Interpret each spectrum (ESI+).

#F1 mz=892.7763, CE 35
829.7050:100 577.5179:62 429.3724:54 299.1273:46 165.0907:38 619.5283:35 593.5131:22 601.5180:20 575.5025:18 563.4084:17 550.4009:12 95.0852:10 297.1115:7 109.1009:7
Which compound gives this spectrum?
Small ions: 165.0907 C10H13O2+, 109.1009 C8H13+, 95.0852 C7H11+. Formula: undetermined. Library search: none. Observed at 687 s.

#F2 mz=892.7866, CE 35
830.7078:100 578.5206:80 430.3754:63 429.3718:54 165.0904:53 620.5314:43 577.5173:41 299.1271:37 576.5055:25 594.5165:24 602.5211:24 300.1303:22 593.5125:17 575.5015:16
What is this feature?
Ion formula probably C55H104NO7+. What was isolated is the M+2 isotope of that ion. Observed at 688 s.

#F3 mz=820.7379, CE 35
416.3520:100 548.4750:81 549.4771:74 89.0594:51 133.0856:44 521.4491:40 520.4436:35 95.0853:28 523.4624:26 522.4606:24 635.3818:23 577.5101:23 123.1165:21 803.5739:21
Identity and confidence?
Ion formula probably C51H98NO6+. Observed at 689 s.

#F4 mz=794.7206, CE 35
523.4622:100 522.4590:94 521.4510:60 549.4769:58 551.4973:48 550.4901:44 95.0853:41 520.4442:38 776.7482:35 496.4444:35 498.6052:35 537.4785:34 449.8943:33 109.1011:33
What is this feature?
Ion formula C49H96NO6+; adduct and structure open. Observed at 689 s.

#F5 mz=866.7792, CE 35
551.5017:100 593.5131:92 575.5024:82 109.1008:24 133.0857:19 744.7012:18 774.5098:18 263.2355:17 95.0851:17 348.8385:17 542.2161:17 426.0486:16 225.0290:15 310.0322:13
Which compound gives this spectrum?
Ion C53H104NO7+, likely [M+NH4]+ of C53H100O7; structure open. Class: Glycerolipids. Observed at 690 s.
Peaks:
- 593.5131 C37H69O5+
- 551.5017 C35H67O4+
- 263.2355 C18H31O+
- 109.1008 C8H13+
- 95.0851 C7H11+

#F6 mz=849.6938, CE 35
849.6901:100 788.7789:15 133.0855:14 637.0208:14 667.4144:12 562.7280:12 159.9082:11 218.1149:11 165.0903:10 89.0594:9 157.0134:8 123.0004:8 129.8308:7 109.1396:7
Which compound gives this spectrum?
Ion formula probably C53H94NaO6+. A better scan would help confirm this. Observed at 690 s.

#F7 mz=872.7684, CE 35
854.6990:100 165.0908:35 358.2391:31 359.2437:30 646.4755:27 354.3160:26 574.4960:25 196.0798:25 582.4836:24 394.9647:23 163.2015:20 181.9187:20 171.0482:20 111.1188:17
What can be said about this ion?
Ion formula probably C55H102NO6+. A better scan would help confirm this. Observed at 691 s.

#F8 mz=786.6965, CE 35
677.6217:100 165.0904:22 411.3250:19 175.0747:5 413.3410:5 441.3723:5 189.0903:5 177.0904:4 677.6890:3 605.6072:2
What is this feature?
Ion C50H92NO5+, likely [M+NH4]+ of C50H88O5; structure open. Class: Prenol lipids. Observed at 691 s.
Peaks:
- 677.6217 C47H81O2+
- 441.3723 C30H49O2+
- 413.3410 C28H45O2+
- 411.3250 C28H43O2+
- 189.0903 C12H13O2+
- 175.0747 C11H11O2+
- 165.0904 C10H13O2+

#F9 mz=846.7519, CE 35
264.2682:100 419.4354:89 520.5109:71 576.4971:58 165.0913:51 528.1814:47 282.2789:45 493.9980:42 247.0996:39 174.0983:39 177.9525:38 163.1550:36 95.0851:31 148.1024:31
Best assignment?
Ion formula probably C53H100NO6+. Observed at 691 s.

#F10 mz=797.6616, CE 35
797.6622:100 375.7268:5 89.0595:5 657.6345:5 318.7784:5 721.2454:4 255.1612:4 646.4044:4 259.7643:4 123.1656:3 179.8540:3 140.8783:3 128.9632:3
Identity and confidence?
Ion formula C49H90NaO6+; adduct and structure open. A better scan would help confirm this. Observed at 691 s.

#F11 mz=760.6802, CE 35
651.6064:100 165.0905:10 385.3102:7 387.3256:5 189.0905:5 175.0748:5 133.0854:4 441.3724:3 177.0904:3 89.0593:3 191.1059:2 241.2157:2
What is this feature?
Ion C48H90NO5+, likely [M+NH4]+ of C48H86O5; structure open. Class: Prenol lipids. Observed at 692 s.
Peaks:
- 651.6064 C45H79O2+
- 387.3256 C26H43O2+
- 385.3102 C26H41O2+
- 189.0905 C12H13O2+
- 175.0748 C11H11O2+
- 165.0905 C10H13O2+

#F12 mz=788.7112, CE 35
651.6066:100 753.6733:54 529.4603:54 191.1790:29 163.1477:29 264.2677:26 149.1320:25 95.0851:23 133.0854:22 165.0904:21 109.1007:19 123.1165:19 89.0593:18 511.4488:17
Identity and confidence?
Ion formula probably C50H94NO5+. Observed at 693 s.
Peaks:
- 753.6733 C50H89O4+ (H2O + NH3 lost)
- 529.4603 C35H61O3+
- 264.2677 C18H34N+
- 191.1790 C14H23+
- 165.0904 C10H13O2+
- 163.1477 C12H19+
- 149.1320 C11H17+
- 123.1165 C9H15+
- 109.1007 C8H13+
- 95.0851 C7H11+

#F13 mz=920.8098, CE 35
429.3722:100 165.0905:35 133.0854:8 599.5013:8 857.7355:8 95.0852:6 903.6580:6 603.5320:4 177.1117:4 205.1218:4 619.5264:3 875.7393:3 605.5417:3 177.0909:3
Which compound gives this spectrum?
Small ions: 95.0852 C7H11+. Formula: undetermined. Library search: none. Observed at 693 s.

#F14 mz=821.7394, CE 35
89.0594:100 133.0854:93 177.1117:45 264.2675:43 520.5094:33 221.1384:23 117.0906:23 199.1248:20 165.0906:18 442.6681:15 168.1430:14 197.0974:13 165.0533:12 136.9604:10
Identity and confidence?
Ion formula C51H98NO6+; adduct and structure open. Class: Glycerolipids. What was isolated is the M+1 isotope of that ion. The spectrum may be mixed. Observed at 693 s.

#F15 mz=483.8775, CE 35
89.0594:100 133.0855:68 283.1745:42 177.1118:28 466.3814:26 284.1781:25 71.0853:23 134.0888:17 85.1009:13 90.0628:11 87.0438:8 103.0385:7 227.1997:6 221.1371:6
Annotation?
Small ions: 103.0385 C4H7O3+, 89.0594 C4H9O2+, 87.0438 C4H7O2+, 85.1009 C6H13+, 71.0853 C5H11+. Often a marker: 89.0594 (polyethylene glycol unit); isomers are possible. Formula: undetermined. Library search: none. The spectrum may be mixed. Observed at 693 s.

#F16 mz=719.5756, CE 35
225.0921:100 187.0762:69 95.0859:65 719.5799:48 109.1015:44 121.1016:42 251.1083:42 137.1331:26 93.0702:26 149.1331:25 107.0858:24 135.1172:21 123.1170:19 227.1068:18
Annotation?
Ion C51H75O2+, likely [M+H]+ of C51H74O2; structure open. Class: Prenol lipids. Observed at 694 s.
Ranked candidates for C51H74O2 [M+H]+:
- Dihydromenaquinone-8, CC(C)=CCCC(C)=CCCC(C)=CCCC(C)=CCCC(C)=CCCC(C)=CCCC(C)CCCC(C)=CCC1=C(C)C(=O)c2ccccc2C1=O (0.14)
- other (0.86)
Peaks:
- 719.5799 C51H75O2+ precursor
- 227.1068 C15H15O2+
- 135.1172 C10H15+
- 123.1170 C9H15+
- 121.1016 C9H13+
- 109.1015 C8H13+
- 107.0858 C8H11+
- 95.0859 C7H11+
- 93.0702 C7H9+

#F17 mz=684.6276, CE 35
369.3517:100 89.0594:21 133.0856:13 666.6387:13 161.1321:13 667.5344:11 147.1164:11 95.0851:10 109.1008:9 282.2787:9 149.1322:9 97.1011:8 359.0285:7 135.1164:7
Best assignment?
Probably CE 18:1;O, C45H78O3, as [M+NH4]+. The spectrum may be mixed. Observed at 694 s.
Peaks:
- 369.3517 C27H45+
- 282.2787 C18H36NO+
- 161.1321 C12H17+
- 149.1322 C11H17+
- 147.1164 C11H15+
- 135.1164 C10H15+
- 109.1008 C8H13+
- 97.1011 C7H13+
- 95.0851 C7H11+

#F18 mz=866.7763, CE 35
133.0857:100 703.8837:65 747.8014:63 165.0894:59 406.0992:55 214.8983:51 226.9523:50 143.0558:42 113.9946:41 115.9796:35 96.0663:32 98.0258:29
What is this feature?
Ion formula C53H104NO7+; adduct and structure open. A better scan would help confirm this. Observed at 694 s.

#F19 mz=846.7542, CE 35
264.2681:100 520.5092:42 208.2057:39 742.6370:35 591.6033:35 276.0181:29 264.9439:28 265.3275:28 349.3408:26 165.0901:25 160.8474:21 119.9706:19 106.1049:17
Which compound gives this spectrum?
Ion formula probably C53H100NO6+. Observed at 695 s.
Peaks:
- 591.6033 C40H79O2+
- 520.5092 C34H66NO2+
- 264.2681 C18H34N+
- 208.2057 C14H26N+
- 165.0901 C10H13O2+

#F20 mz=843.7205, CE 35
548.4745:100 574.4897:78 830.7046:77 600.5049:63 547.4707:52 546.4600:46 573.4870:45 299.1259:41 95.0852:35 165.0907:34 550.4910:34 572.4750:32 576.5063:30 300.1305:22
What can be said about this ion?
Small ions: 165.0907 C10H13O2+, 95.0852 C7H11+. Formula: undetermined. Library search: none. Observed at 695 s.

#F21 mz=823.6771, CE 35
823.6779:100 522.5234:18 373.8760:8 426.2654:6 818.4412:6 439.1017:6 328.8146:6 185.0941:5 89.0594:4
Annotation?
Ion formula probably C51H92NaO6+. A better scan would help confirm this. Observed at 696 s.

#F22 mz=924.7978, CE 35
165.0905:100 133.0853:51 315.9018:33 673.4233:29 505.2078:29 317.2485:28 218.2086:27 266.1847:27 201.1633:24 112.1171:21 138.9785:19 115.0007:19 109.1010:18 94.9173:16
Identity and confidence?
Ion formula probably C59H106NO6+. A better scan would help confirm this. Observed at 696 s.

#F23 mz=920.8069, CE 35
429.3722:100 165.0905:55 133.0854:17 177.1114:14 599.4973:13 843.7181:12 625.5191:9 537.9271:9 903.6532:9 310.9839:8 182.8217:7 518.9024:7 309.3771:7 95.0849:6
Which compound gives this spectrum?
Small ions: 95.0849 C7H11+. Formula: undetermined. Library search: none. The spectrum may be mixed. Observed at 696 s.

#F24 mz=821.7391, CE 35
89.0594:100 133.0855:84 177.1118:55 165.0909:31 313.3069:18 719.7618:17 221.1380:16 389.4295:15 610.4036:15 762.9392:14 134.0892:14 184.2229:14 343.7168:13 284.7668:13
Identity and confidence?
Ion formula probably C51H98NO6+. The spectrum may be mixed. Observed at 697 s.

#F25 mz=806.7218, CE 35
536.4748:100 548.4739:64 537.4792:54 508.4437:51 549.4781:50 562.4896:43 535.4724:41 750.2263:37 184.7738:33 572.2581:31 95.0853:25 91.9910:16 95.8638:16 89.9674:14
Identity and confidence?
Ion formula C50H96NO6+; adduct and structure open. Observed at 698 s.

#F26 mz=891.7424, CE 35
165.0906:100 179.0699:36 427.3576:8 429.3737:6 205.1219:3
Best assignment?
Ion formula probably C56H100NaO6+. Another ion of the same compound would help confirm this. Observed at 698 s.
Peaks:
- 179.0699 C10H11O3+
- 165.0906 C10H13O2+

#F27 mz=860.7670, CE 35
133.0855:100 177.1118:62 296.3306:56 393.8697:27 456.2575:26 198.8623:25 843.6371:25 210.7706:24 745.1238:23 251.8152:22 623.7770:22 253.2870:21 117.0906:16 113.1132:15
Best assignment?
Ion formula probably C54H102NO6+. A better scan would help confirm this. The spectrum may be mixed. Observed at 699 s.

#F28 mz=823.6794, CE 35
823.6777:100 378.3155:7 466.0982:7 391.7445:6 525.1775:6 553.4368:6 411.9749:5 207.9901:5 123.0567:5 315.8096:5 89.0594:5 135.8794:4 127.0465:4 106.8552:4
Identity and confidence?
Ion formula probably C51H92NaO6+. A better scan would help confirm this. Observed at 699 s.

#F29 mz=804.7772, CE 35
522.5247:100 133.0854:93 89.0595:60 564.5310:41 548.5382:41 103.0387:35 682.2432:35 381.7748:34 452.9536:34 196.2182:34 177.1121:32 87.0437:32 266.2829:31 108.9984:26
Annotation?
Ion formula probably C52H102NO4+. A better scan would help confirm this. Observed at 699 s.
Peaks:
- 548.5382 C36H70NO2+
- 522.5247 C34H68NO2+
- 266.2829 C18H36N+
- 103.0387 C4H7O3+
- 87.0437 C4H7O2+

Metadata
Source: Homo sapiens
MS platform: Obitrap ID-X Tribrid
Run details: time: 219 days post-mortem; material: tibial bone; decomposition stage: Skeletonised; method: reversed-phase C18, positive ESI, lipidomics; clinical group: deceased body donor
Data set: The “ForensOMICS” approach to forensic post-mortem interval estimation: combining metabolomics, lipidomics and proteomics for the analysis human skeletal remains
